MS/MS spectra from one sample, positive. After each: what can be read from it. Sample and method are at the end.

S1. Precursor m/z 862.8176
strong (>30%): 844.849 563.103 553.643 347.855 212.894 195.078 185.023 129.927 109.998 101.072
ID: Best ion formula, uncertain: C55H108NO5+. A better scan would help confirm this. Some main peaks are unassigned, so the spectrum may be mixed. Observed at 795 s. CE 35.

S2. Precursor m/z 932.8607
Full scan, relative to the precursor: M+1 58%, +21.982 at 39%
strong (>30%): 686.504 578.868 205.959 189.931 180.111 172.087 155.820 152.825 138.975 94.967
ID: Best ion formula, uncertain: C59H114NO6+. A better scan would help confirm this. Some main peaks are unassigned, so the spectrum may be mixed. Observed at 791 s. CE 35.

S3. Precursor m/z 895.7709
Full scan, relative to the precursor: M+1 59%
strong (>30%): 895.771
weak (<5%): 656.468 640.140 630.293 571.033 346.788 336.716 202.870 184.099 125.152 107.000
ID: Ion formula C56H104NaO6+; adduct and structure open. A better scan would help confirm this. Observed at 791 s. CE 35.

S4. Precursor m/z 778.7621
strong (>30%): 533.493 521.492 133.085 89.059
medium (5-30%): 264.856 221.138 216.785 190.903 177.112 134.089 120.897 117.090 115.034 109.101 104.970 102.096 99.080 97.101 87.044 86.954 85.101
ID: Best ion formula, uncertain: C50H100NO4+. This ion alone may not settle the call. The spectrum may be mixed. Observed at 789 s. CE 35.
Annotated peaks: 85.101: C6H13+; 87.044: C4H7O2+; 97.101: C7H13+; 99.080: C6H11O+; 109.101: C8H13+; 117.090: C6H13O2+; 521.492: C34H65O3+

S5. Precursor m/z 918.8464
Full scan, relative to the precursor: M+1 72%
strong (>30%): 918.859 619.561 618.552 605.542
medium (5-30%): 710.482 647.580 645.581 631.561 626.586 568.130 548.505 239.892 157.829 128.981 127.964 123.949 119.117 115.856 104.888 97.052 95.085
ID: Ion formula C58H112NO6+; adduct and structure open. Observed at 795 s. CE 35.

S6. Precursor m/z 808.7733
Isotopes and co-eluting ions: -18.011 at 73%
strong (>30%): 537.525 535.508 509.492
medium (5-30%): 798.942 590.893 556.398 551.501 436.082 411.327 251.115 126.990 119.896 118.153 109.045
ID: Best ion formula, uncertain: C51H102NO5+. Observed at 793 s. CE 35.

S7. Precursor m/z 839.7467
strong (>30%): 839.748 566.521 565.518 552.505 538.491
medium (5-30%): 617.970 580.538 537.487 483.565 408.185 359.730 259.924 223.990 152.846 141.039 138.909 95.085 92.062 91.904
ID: Best ion formula, uncertain: C53H100NaO5+. This ion alone may not settle the call. Observed at 794 s. CE 35.

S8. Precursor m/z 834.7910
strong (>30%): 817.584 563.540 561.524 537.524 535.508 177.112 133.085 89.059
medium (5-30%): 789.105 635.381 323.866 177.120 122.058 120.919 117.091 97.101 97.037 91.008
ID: Best ion formula, uncertain: C53H104NO5+. The spectrum may be mixed. Observed at 793 s. CE 35.
Annotated peaks: 97.101: C7H13+; 117.091: C6H13O2+; 535.508: C35H67O3+; 537.524: C35H69O3+; 561.524: C37H69O3+; 563.540: C37H71O3+

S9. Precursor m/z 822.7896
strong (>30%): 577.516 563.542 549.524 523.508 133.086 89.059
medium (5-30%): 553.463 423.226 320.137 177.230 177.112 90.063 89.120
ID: Low-mass fragments fit 89.059 C4H9O2+. Commonly read as 89.059 (polyethylene glycol unit), though other structures fit. No formula scored well. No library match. The spectrum may be mixed. Observed at 793 s. CE 35.

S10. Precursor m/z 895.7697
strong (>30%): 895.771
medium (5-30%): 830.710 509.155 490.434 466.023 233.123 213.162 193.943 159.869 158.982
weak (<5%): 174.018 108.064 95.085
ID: Best ion formula, uncertain: C56H104NaO6+. A better scan would help confirm this. Observed at 794 s. CE 35.

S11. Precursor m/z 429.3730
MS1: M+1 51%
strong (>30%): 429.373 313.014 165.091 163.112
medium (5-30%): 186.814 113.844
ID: Best ion formula, uncertain: C29H49O2+. A better scan would help confirm this. Observed at 794 s. CE 35.
Annotated peaks: 163.112: C11H15O+; 165.091: C10H13O2+; 429.373: precursor

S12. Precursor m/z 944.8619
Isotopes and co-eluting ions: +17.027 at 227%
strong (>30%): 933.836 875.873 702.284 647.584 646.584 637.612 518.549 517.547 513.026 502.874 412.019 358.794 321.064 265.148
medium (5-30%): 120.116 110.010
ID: Best ion formula, uncertain: C60H114NO6+. Some main peaks are unassigned, so the spectrum may be mixed. Observed at 793 s. CE 35.

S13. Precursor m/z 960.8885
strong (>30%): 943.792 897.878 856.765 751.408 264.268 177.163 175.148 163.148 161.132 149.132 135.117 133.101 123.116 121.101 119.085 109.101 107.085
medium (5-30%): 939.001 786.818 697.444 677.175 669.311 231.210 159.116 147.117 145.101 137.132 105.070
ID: Low-mass fragments fit 161.132 C12H17+, 159.116 C12H15+, 149.132 C11H17+, 147.117 C11H15+, 145.101 C11H13+, 137.132 C10H17+, 135.117 C10H15+, 123.116 C9H15+, 121.101 C9H13+, 119.085 C9H11+, 109.101 C8H13+, 107.085 C8H11+, 105.070 C8H9+. No formula scored well. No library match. Observed at 789 s. CE 35.

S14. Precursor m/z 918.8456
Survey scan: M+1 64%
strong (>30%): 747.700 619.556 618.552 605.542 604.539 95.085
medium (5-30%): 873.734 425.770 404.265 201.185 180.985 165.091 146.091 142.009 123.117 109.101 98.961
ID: Best ion formula, uncertain: C58H112NO6+. Observed at 789 s. CE 35.

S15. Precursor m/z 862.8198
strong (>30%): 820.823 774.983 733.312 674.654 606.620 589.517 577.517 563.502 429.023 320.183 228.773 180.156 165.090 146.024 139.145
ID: Best ion formula, uncertain: C55H108NO5+. A better scan would help confirm this. Observed at 792 s. CE 35.

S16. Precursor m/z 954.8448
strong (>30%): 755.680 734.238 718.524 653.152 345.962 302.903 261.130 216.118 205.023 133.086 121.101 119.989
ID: Best ion formula, uncertain: C61H112NO6+. A better scan would help confirm this. Some main peaks are unassigned, so the spectrum may be mixed. Observed at 789 s. CE 35.

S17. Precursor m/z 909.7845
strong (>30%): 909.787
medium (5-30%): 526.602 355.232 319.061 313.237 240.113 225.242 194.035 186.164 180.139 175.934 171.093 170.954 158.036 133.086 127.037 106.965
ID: Ion formula C57H106NaO6+; adduct and structure open. A better scan would help confirm this. The spectrum may be mixed. Observed at 794 s. CE 35.

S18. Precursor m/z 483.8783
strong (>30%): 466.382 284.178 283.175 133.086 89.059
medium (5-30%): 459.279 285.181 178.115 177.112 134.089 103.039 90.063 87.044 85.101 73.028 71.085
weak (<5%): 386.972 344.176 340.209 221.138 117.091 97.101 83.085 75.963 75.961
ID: Low-mass fragments fit 103.039 C4H7O3+, 89.059 C4H9O2+, 87.044 C4H7O2+, 85.101 C6H13+, 73.028 C3H5O2+, 71.085 C5H11+. Commonly read as 89.059 (polyethylene glycol unit), though other structures fit. No formula scored well. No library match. The spectrum may be mixed. Observed at 792 s. CE 35.

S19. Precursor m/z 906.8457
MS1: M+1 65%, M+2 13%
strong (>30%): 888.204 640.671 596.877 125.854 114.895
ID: Best ion formula, uncertain: C57H112NO6+. Some main peaks are unassigned, so the spectrum may be mixed. Observed at 790 s. CE 35.

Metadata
Source: Homo sapiens
MS platform: Obitrap ID-X Tribrid
Run details: decomposition stage: Skeletonised; clinical group: deceased body donor; material: tibial bone; time: 219 days post-mortem; method: reversed-phase C18, positive ESI, lipidomics
Project: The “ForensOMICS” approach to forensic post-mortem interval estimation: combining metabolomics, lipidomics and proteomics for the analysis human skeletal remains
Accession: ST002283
